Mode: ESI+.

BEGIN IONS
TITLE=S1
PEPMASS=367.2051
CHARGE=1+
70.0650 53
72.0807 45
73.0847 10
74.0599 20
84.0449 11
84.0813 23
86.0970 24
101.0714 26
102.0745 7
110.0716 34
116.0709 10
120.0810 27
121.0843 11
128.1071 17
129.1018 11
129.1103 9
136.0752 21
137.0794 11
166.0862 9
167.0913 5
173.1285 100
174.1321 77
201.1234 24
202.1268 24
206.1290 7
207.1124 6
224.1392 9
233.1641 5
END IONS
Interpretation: Fragments with one fitting formula: 173.1285 C8H17N2O2+, 128.1071 C7H14NO+, 120.0810 C8H10N+, 116.0709 C5H10NO2+, 110.0716 C5H8N3+, 101.0714 C4H9N2O+, 86.0970 C5H12N+, 84.0813 C5H10N+, 84.0449 C4H6NO+, 74.0599 C3H8NO+, 72.0807 C4H10N+, 70.0650 C4H8N+. Possible markers: 120.0810 (phenylalanine immonium), 110.0716 (histidine immonium), 86.0970 (leucine or isoleucine immonium). Eluted at 473 s.

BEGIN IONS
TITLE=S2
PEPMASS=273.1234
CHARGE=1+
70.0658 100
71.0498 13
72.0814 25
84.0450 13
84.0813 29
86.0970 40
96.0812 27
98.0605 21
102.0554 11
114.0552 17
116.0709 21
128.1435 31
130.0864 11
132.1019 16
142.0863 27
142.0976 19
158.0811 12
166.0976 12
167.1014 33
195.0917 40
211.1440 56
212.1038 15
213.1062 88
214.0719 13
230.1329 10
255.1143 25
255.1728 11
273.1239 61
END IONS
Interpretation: Best ion formula, uncertain: C15H17N2O3+. Eluted at 473 s.
Assigned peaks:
273.1239 C15H17N2O3+ (precursor)
195.0917 C13H11N2+ (loss of C2H6O3)
158.0811 C7H12NO3+
142.0863 C7H12NO2+
130.0864 C6H12NO2+
116.0709 C5H10NO2+
114.0552 C5H8NO2+
102.0554 C4H8NO2+
98.0605 C5H8NO+
96.0812 C6H10N+
86.0970 C5H12N+
84.0813 C5H10N+
84.0450 C4H6NO+
72.0814 C4H10N+
71.0498 C4H7O+
70.0658 C4H8N+

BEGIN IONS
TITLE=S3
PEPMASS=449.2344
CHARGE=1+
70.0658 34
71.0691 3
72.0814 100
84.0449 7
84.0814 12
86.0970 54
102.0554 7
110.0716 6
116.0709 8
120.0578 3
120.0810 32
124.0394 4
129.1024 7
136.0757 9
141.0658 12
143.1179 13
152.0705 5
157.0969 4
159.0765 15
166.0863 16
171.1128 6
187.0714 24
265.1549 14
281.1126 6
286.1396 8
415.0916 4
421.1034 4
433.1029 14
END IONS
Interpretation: Fragments with one fitting formula: 171.1128 C8H15N2O2+, 159.0765 C6H11N2O3+, 143.1179 C7H15N2O+, 141.0658 C6H9N2O2+, 136.0757 C8H10NO+, 129.1024 C6H13N2O+, 120.0810 C8H10N+, 116.0709 C5H10NO2+, 110.0716 C5H8N3+, 102.0554 C4H8NO2+, 86.0970 C5H12N+, 84.0814 C5H10N+, 84.0449 C4H6NO+. Possible markers: 120.0810 (phenylalanine immonium), 86.0970 (leucine or isoleucine immonium). Eluted at 479 s.

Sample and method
Species: Streptomyces clavuligerus
Strain: ATCC 27064
Title: Streptomyces clavuligerus Lab
Keywords: Specialized metabolites
